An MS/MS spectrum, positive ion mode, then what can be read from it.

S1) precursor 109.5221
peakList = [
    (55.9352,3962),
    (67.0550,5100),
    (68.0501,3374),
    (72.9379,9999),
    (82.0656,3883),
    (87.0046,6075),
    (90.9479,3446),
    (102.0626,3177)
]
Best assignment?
Likely inorganic or metal-containing ion. This scan alone may not settle the call. Retention 7.6 min.

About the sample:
Source: Mus musculus domesticus
Acquired on: Q Exactive
Material: serum
Dataset: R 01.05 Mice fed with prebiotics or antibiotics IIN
